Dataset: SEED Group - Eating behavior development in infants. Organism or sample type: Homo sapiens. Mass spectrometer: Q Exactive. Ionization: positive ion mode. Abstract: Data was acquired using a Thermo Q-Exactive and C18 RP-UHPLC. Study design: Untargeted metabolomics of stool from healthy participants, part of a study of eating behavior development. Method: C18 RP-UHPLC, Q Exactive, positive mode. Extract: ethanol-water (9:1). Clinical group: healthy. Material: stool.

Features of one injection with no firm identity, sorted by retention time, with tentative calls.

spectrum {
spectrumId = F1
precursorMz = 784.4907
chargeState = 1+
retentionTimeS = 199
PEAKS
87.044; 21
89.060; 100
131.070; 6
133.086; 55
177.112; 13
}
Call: [M+NH4]+ of C34H70O18, probably HO-PEG17-OH, OCCOCCOCCOCCOCCOCCOCCOCCOCCOCCOCCOCCOCCOCCOCCOCCOCCO. Confidence 0.87.
Assigned peaks: 177.112 = C8H17O4+; 131.070 = C6H11O3+; 89.060 = C4H9O2+; 87.044 = C4H7O2+
Chance of each structure for C34H70O18 [M+NH4]+: HO-PEG17-OH, OCCOCCOCCOCCOCCOCCOCCOCCOCCOCCOCCOCCOCCOCCOCCOCCOCCO 0.87; none of these 0.13

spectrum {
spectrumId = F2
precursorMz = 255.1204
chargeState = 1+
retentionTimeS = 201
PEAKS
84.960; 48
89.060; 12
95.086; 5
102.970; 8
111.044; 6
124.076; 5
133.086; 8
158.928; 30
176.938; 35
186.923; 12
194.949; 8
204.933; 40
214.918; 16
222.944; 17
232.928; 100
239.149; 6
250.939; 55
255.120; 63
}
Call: Likely inorganic or metal-containing ion. Confidence 0.80.

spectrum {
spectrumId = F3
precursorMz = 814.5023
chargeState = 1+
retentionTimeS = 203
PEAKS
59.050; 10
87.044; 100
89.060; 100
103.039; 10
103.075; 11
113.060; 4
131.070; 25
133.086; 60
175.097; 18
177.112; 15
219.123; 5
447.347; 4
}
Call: C35H76NO19+; most likely C35H72O19 as [M+NH4]+. No structure assigned. A better scan would help confirm this. Confidence 0.82.
Assigned peaks: 447.347 = C28H47O4+; 219.123 = C10H19O5+; 177.112 = C8H17O4+; 175.097 = C8H15O4+; 131.070 = C6H11O3+; 113.060 = C6H9O2+; 103.075 = C5H11O2+; 103.039 = C4H7O3+; 89.060 = C4H9O2+; 87.044 = C4H7O2+; 59.050 = C3H7O+
Chance of each structure for C35H72O19 [M+NH4]+: OCCOCCOCCOCCOCCOCCOCCOCCOCCOCCOCCOCCOCCOCCOCCOCCOCC(O)CO (in silico) 0.06; OCCOCCOCCOCCOCC(COCCOCCOCCO)(COCCOCCOCCOCCO)COCCOCCOCCOCCO 0.04; none of these 0.90

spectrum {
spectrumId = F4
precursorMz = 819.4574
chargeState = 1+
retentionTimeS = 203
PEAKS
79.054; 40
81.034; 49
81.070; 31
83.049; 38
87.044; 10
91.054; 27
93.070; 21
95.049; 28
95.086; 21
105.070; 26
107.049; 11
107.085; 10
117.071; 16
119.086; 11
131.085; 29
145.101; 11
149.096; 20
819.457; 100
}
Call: Ion formula probably C35H72NaO19+. Another ion of the same compound would help confirm this. Confidence 0.70.
Assigned peaks: 819.457 = C35H72NaO19+ precursor; 149.096 = C10H13O+; 145.101 = C11H13+; 131.085 = C10H11+; 119.086 = C9H11+; 117.071 = C9H9+; 107.085 = C8H11+; 107.049 = C7H7O+; 105.070 = C8H9+; 95.086 = C7H11+; 95.049 = C6H7O+; 93.070 = C7H9+; 91.054 = C7H7+; 87.044 = C4H7O2+; 83.049 = C5H7O+; 81.070 = C6H9+; 81.034 = C5H5O+; 79.054 = C6H7+

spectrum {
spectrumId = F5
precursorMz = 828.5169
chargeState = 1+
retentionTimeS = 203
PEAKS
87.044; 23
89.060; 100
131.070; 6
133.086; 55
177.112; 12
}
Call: [M+NH4]+ of C36H74O19, probably OCCOCCOCCOCCOCCOCCOCCOCCOCCOCCOCCOCCOCCOCCOCCOCCOCCOCCO. Likely class: Organooxygen compounds. Confidence 0.70.
Assigned peaks: 177.112 = C8H17O4+; 131.070 = C6H11O3+; 89.060 = C4H9O2+; 87.044 = C4H7O2+
Chance of each structure for C36H74O19 [M+NH4]+: OCCOCCOCCOCCOCCOCCOCCOCCOCCOCCOCCOCCOCCOCCOCCOCCOCCOCCO 0.70; none of these 0.30

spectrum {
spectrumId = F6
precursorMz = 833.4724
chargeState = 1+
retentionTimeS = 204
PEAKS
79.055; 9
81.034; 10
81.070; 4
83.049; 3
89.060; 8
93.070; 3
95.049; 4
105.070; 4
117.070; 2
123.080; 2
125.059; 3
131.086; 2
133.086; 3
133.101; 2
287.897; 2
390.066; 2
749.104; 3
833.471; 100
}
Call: [M+Na]+ of C36H74O19; best candidate, uncertain: OCCOCCOCCOCCOCCOCCOCCOCCOCCOCCOCCOCCOCCOCCOCCOCCOCCOCCO. Another ion of the same compound would help confirm this. Confidence 0.64.
Assigned peaks: 833.471 = C36H74NaO19+ precursor; 131.086 = C10H11+; 125.059 = C7H9O2+; 123.080 = C8H11O+; 117.070 = C9H9+; 105.070 = C8H9+; 95.049 = C6H7O+; 93.070 = C7H9+; 89.060 = C4H9O2+; 83.049 = C5H7O+; 81.070 = C6H9+; 81.034 = C5H5O+; 79.055 = C6H7+

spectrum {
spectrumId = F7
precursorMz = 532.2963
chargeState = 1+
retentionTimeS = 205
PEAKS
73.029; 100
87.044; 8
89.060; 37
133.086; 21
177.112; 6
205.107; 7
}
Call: C22H46NO13+; most likely C22H42O13 as [M+NH4]+. No structure assigned. Confidence 0.72.
Assigned peaks: 205.107 = C9H17O5+; 177.112 = C8H17O4+; 89.060 = C4H9O2+; 87.044 = C4H7O2+; 73.029 = C3H5O2+
Chance of each structure for C22H42O13 [M+NH4]+: O=C(O)CCOCCOCCOCCOCCOCCOCCOCCOCCOCCC(=O)O 0.18; O=COCCOCCOCCOCCOCCOCCOCCOCCOCCOCCOC=O (in silico) 0.09; O=CC(=O)OCCOCCOCCOCCOCCOCCOCCOCCOCCOCCO (in silico) 0.03; none of these 0.70

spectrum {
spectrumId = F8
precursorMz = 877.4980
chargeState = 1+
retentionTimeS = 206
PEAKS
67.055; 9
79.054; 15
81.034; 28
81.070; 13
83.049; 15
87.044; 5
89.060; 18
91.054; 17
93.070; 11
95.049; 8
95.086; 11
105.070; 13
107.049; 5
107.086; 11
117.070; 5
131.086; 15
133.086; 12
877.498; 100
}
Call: [M+Na]+ of C38H78O20; best candidate, uncertain: OCCOCCOCCOCCOCCOCCOCCOCCOCCOCCOCCOCCOCCOCCOCCOCCOCCOCCOCCO. Another ion of the same compound would help confirm this. Confidence 0.68.
Assigned peaks: 877.498 = C38H78NaO20+ precursor; 131.086 = C10H11+; 117.070 = C9H9+; 107.086 = C8H11+; 107.049 = C7H7O+; 105.070 = C8H9+; 95.086 = C7H11+; 95.049 = C6H7O+; 93.070 = C7H9+; 91.054 = C7H7+; 89.060 = C4H9O2+; 87.044 = C4H7O2+; 83.049 = C5H7O+; 81.070 = C6H9+; 81.034 = C5H5O+; 79.054 = C6H7+; 67.055 = C5H7+

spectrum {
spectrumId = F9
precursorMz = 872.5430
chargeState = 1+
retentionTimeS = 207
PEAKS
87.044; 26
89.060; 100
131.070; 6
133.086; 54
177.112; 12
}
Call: [M+NH4]+ of C38H78O20, probably OCCOCCOCCOCCOCCOCCOCCOCCOCCOCCOCCOCCOCCOCCOCCOCCOCCOCCOCCO. Confidence 0.73.
Assigned peaks: 177.112 = C8H17O4+; 131.070 = C6H11O3+; 89.060 = C4H9O2+; 87.044 = C4H7O2+
Chance of each structure for C38H78O20 [M+NH4]+: OCCOCCOCCOCCOCCOCCOCCOCCOCCOCCOCCOCCOCCOCCOCCOCCOCCOCCOCCO 0.73; none of these 0.27

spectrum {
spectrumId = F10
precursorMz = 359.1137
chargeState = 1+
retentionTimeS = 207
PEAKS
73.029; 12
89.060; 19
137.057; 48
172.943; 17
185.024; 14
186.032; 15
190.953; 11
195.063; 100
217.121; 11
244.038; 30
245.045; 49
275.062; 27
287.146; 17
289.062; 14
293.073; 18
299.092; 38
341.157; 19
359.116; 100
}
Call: Losses from the precursor: C2H4O2 to 299.092. Low-mass fragments fit 89.060 C4H9O2+, 73.029 C3H5O2+.

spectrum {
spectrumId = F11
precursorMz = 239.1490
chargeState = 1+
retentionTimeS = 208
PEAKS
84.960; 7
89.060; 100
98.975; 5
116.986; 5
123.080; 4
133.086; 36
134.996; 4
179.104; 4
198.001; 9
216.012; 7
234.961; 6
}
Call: [M+H]+ of C10H22O6, probably pentaethylene glycol, OCCOCCOCCOCCOCCO. Confidence 0.85.
Assigned peaks: 123.080 = C8H11O+; 89.060 = C4H9O2+
Chance of each structure for C10H22O6 [M+H]+: pentaethylene glycol, OCCOCCOCCOCCOCCO 0.85; none of these 0.15

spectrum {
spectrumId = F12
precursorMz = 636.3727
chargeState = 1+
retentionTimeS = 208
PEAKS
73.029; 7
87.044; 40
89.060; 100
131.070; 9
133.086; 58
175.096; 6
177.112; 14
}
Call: Low-mass fragments fit 131.070 C6H11O3+, 89.060 C4H9O2+, 87.044 C4H7O2+, 73.029 C3H5O2+. Candidate ion formulas, none certain: C34H54NO10+, score 0.27.

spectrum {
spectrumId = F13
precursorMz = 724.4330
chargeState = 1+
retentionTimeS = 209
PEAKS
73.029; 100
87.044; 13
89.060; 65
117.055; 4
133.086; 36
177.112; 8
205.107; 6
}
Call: C31H66NO17+; most likely C31H62O17 as [M+NH4]+. No structure assigned. Confidence 0.82.
Assigned peaks: 205.107 = C9H17O5+; 177.112 = C8H17O4+; 117.055 = C5H9O3+; 89.060 = C4H9O2+; 87.044 = C4H7O2+; 73.029 = C3H5O2+
Chance of each structure for C31H62O17 [M+NH4]+: O=C(O)CCOCCOCCOCCOCCOCCOCCOCCOCCOCCOCCOCCOCCOCCOCCO 0.15; O=COCCOCCOCCOCCOCCOCCOCCOCCOCCOCCOCCOCCOCCOCCOCCO (in silico) 0.10; COC(=O)COCCOCCOCCOCCOCCOCCOCCOCCOCCOCCOCCOCCOCCOCCO 0.08; none of these 0.67

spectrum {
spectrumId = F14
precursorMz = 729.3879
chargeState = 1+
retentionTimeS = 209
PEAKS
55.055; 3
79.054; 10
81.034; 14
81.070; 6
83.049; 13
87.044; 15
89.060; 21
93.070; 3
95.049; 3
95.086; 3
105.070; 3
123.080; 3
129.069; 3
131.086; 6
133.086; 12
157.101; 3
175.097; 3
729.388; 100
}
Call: C31H62NaO17+; most likely C31H62O17 as [M+Na]+. No structure assigned. Another ion of the same compound would help confirm this. Confidence 0.77.
Assigned peaks: 729.388 = C31H62NaO17+ precursor; 175.097 = C8H15O4+; 157.101 = C12H13+; 131.086 = C10H11+; 129.069 = C10H9+; 123.080 = C8H11O+; 105.070 = C8H9+; 95.086 = C7H11+; 95.049 = C6H7O+; 93.070 = C7H9+; 89.060 = C4H9O2+; 87.044 = C4H7O2+; 83.049 = C5H7O+; 81.070 = C6H9+; 81.034 = C5H5O+; 79.054 = C6H7+; 55.055 = C4H7+

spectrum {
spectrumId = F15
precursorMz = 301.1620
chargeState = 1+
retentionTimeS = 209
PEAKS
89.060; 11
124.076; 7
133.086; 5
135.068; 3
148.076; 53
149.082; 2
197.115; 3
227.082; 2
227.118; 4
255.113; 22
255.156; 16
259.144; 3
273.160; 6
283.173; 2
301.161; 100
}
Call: Losses from the precursor: CH2O2 to 255.156. Low-mass fragments fit 124.076 C7H10NO+, 89.060 C4H9O2+.
